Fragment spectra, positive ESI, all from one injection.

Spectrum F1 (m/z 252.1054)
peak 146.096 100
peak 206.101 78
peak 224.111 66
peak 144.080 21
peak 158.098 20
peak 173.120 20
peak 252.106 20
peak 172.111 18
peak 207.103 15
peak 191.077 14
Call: Small ions: 146.096 C10H12N+, 144.080 C10H10N+. Formula: undetermined. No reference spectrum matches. Eluted at 2.9 min.

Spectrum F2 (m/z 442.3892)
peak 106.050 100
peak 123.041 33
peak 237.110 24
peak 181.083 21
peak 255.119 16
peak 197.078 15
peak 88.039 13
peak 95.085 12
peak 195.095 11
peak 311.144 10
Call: Likely formula C26H51NO4 ([M+H]+, ion C26H52NO4+). Confidence 0.77. Eluted at 6.9 min.
Structure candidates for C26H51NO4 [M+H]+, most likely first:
  Ser-C23:0, CCCCCCCCCCCCCCCCCCCCCCC(=O)NC(CO)C(=O)O (in silico) 11%
  none of these 89%
Fragment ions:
  88.039 C3H6NO2+
  95.085 C7H11+
  106.050 C3H8NO3+

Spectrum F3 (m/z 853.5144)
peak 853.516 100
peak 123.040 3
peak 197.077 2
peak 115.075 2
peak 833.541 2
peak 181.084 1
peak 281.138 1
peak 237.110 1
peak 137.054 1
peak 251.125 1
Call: Formula: undetermined. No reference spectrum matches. Eluted at 4.9 min.

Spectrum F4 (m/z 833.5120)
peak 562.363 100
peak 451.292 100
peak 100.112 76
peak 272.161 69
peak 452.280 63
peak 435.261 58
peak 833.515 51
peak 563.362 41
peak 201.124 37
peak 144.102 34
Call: Small ions: 144.102 C7H14NO2+, 100.112 C6H14N+. Formula: undetermined. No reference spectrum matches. Eluted at 4.2 min.

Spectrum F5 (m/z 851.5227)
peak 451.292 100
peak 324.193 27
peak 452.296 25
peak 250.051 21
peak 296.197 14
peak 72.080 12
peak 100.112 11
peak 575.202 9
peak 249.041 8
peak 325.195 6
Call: Small ions: 100.112 C6H14N+, 72.080 C4H10N+. Formula: undetermined. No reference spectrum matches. Eluted at 3.8 min.

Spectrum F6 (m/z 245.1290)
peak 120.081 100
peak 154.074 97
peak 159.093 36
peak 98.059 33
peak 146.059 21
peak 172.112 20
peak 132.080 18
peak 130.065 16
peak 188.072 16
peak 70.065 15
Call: [M+H]+ of C14H16N2O2; probably cyclo(L-Phe-D-Pro), O=C1NC(Cc2ccccc2)C(=O)N2CCCC12 or a near isomer. Confidence 0.85. Eluted at 2.9 min.
Structure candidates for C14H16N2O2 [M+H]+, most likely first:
  cyclo(L-Phe-D-Pro), O=C1NC(Cc2ccccc2)C(=O)N2CCCC12 85%
  3-benzyl-6-propan-2-ylidenepiperazine-2,5-dione, CC(C)=C1NC(=O)C(Cc2ccccc2)NC1=O 3%
  none of these 12%
Fragment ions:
  70.065 C4H8N+
  120.081 C8H10N+
  130.065 C9H8N+
  132.080 C9H10N+
  154.074 C7H10N2O2+•
  172.112 C12H14N+ loss of C2H3NO2

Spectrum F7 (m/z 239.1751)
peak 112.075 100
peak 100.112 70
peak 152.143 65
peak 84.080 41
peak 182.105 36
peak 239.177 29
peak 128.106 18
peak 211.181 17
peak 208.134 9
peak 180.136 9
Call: Tentative composition C13H23N2O2+. Confidence 0.53. Eluted at 3.3 min.
Fragment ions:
  84.080 C5H10N+
  100.112 C6H14N+
  112.075 C6H10NO+
  128.106 C7H14NO+
  152.143 C10H18N+ loss of C3H5NO2
  182.105 C9H14N2O2+•
  211.181 C12H23N2O+ loss of CO
  239.177 precursor

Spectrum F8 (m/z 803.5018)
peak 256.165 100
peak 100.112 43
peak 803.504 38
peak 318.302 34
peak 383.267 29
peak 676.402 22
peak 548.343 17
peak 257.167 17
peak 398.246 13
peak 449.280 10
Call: Small ions: 100.112 C6H14N+. Formula: undetermined. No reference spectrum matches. Eluted at 4.4 min.

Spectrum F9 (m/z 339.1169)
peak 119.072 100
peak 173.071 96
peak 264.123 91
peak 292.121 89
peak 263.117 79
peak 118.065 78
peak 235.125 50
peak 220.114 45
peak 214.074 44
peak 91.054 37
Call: Likely formula C19H18N2O2S ([M+H]+, ion C19H19N2O2S+). Confidence 0.82. Eluted at 3.4 min.
Structure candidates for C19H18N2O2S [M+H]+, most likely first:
  Emethacin A, CSC1(Cc2ccccc2)N=C(O)C(=Cc2ccccc2)N=C1O 21%
  CSN1C(=O)C(=Cc2ccccc2)NC(=O)C1Cc1ccccc1 (in silico) 4%
  none of these 75%
Fragment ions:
  91.054 C7H7+
  118.065 C8H8N+
  119.072 C8H9N+•
  173.071 C10H9N2O+
  214.074 C12H10N2O2+•
  263.117 C17H15N2O+ loss of C2H4OS

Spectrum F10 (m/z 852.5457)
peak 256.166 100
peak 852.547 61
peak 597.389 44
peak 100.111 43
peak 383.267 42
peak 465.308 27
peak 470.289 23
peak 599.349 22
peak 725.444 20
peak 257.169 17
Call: Formula: undetermined. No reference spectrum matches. Eluted at 4.2 min.

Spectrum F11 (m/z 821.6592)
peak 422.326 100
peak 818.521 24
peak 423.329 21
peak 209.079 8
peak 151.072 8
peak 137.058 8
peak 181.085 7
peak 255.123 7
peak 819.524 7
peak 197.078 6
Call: Tentative composition C46H90N2NaO8+. Another ion of the same compound would help confirm this. Confidence 0.63. Eluted at 6.4 min.
Fragment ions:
  151.072 C7H12NaO2+
  181.085 C10H13O3+
  197.078 C8H14NaO4+
  255.123 C13H19O5+
  422.326 C25H44NO4+

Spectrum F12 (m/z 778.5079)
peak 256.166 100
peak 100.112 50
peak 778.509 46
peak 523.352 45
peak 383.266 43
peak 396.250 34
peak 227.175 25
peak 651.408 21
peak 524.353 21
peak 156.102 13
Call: Small ions: 100.112 C6H14N+. Formula: undetermined. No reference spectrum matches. Eluted at 4.7 min.

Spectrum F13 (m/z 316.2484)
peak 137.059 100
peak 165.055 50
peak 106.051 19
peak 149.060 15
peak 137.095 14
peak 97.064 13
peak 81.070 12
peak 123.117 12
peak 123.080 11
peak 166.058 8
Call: Tentative composition C17H34NO4+. Confidence 0.87. Eluted at 5.0 min.
Fragment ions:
  81.070 C6H9+
  97.064 C6H9O+
  123.117 C9H15+
  137.095 C9H13O+

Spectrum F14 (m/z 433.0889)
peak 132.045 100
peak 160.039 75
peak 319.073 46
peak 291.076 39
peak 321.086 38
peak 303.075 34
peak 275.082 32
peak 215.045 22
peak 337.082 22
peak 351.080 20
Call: Tentative composition C20H21N2O5S2+. Confidence 0.80. Eluted at 4.2 min.
Fragment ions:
  132.045 C8H6NO+
  160.039 C9H6NO2+
  215.045 C11H7N2O3+
  291.076 C17H11N2O3+
  303.075 C18H11N2O3+
  319.073 C15H15N2O4S+
  321.086 C18H13N2O4+
  351.080 C19H15N2O3S+ loss of CH6O2S

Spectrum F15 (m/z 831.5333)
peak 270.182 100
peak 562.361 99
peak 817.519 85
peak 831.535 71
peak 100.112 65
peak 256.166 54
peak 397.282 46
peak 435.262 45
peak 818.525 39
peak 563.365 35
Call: Small ions: 100.112 C6H14N+. Formula: undetermined. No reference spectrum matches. Eluted at 4.7 min.

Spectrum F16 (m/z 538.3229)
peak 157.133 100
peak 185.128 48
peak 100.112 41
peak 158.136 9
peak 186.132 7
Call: Small ions: 157.133 C8H17N2O+, 100.112 C6H14N+. Formula: undetermined. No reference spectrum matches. Eluted at 3.3 min.

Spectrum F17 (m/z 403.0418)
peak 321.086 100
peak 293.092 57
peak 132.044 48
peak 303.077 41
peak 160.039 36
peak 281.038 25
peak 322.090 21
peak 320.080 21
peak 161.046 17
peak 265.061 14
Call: Likely formula C18H14N2O5S2 ([M+H]+, ion C18H15N2O5S2+). Confidence 0.80. Eluted at 4.5 min.
Structure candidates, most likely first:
  O=C1C=CC(O)C2C1CC13SSC4(CC5C(=O)C=CC(O)C5N4C1=O)C(=O)N23 as [M+H-H2O]+ 7%
  O=C1C=CC=C2CC34SSC5(CC6=COC=CC(O)C6N5C3=O)C(=O)N4C12 as [M+H]+ (in silico) 5%
  O=C1C=CC=C2C1CC13SSC4(CC5C(=O)C=CC(O)C5N4C1=O)C(=O)N23 as [M+H]+ (in silico) 4%
  none of these 84%
Fragment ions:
  132.044 C8H6NO+
  160.039 C9H6NO2+
  161.046 C9H7NO2+•
  265.061 C15H9N2O3+
  281.038 C15H9N2O2S+
  293.092 C17H13N2O3+
  321.086 C18H13N2O4+ loss of H2OS2

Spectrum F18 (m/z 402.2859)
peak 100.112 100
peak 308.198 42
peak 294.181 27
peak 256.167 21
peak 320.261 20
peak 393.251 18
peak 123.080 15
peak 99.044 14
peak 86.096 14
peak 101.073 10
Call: Small ions: 100.112 C6H14N+, 99.044 C5H7O2+, 86.096 C5H12N+. Tentative formulas, best first: C21H40NO6+, score 0.46. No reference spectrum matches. Eluted at 4.6 min.

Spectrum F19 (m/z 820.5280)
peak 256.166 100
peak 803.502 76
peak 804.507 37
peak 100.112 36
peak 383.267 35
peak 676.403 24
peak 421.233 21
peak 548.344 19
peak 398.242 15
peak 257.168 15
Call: Small ions: 100.112 C6H14N+. Formula: undetermined. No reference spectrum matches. Eluted at 4.4 min.

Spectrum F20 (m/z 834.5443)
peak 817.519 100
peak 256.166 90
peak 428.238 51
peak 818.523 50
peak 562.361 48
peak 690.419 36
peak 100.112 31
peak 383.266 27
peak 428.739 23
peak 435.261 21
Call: Small ions: 100.112 C6H14N+. Formula: undetermined. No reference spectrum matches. Eluted at 4.7 min.

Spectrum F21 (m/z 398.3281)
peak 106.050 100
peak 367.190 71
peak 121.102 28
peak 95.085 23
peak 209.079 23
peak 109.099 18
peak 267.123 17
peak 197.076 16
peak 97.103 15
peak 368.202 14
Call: Tentative composition C23H44NO4+. A better scan would help confirm this. Eluted at 6.0 min.

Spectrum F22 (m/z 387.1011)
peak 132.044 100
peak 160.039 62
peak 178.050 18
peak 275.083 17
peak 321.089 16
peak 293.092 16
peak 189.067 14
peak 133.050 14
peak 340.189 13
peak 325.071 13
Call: Tentative composition C19H19N2O5S+. Confidence 0.56. Eluted at 4.0 min.
Fragment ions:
  132.044 C8H6NO+
  160.039 C9H6NO2+
  178.050 C9H8NO3+
  293.092 C17H13N2O3+ loss of C2H6O2S
  321.089 C15H17N2O4S+ loss of C4H2O

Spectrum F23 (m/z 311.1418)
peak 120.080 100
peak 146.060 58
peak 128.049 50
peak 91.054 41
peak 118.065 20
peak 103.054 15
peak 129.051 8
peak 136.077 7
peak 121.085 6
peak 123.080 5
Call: Small ions: 120.080 C8H10N+, 118.065 C8H8N+, 103.054 C8H7+, 91.054 C7H7+. Formula: undetermined. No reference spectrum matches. Eluted at 3.5 min.

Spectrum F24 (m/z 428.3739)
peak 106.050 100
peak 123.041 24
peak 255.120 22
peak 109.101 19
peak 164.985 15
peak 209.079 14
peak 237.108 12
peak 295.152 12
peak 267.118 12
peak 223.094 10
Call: The ion is C25H50NO4+. Eluted at 6.8 min.

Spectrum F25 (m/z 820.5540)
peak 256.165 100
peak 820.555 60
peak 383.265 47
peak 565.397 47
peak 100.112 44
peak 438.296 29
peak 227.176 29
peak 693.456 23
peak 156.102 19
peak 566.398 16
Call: Small ions: 156.102 C8H14NO2+, 100.112 C6H14N+. Formula: undetermined. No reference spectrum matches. Eluted at 5.1 min.

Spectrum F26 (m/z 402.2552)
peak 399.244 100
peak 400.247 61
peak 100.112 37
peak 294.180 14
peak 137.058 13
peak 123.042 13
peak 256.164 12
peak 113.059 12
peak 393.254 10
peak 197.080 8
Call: Small ions: 113.059 C6H9O2+, 100.112 C6H14N+. Formula: undetermined. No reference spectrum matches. Eluted at 4.4 min.

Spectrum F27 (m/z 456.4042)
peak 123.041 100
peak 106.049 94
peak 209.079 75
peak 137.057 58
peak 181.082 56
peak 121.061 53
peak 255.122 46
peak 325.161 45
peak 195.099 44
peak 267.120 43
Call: Tentative composition C27H54NO4+. Much of the strong signal is not assigned to this ion. Eluted at 7.2 min.

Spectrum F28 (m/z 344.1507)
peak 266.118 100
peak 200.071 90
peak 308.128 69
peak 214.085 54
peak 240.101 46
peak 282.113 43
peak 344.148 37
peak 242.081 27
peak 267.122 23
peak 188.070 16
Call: Likely formula C19H21NO5 ([M+H]+, ion C19H22NO5+). Confidence 0.97. Eluted at 3.1 min.
Structure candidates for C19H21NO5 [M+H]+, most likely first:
  Citridone B, CC(O)C1(C)OC(O)C2(C)c3c(ncc(-c4ccccc4)c3O)OC12 21%
  none of these 79%
Fragment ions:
  188.070 C11H10NO2+
  200.071 C12H10NO2+
  214.085 C13H12NO2+
  240.101 C15H14NO2+
  242.081 C14H12NO3+
  308.128 C19H18NO3+ loss of 2 H2O
  344.148 precursor

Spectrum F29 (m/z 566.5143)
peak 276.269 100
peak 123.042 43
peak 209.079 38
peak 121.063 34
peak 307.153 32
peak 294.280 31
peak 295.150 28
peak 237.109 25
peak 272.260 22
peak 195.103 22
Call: Tentative composition C35H68NO4+. Much of the strong signal is not assigned to this ion. Eluted at 7.8 min.

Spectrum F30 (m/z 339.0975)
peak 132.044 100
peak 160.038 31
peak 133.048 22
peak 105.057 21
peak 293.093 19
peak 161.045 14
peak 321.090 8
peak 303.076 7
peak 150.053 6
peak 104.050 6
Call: Likely formula C18H14N2O5 ([M+H]+, ion C18H15N2O5+). Confidence 0.85. Eluted at 4.5 min.
Fragment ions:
  104.050 C7H6N+
  105.057 C7H7N+•
  132.044 C8H6NO+
  160.038 C9H6NO2+
  303.076 C18H11N2O3+ loss of 2 H2O

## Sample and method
Organism or sample type: Acrodontium salmoneum
Acquired on: impact HD
Preparation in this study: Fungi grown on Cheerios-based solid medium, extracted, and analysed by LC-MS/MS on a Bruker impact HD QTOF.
Medium: Cheerios-based medium
Material: fungal culture extract
Study: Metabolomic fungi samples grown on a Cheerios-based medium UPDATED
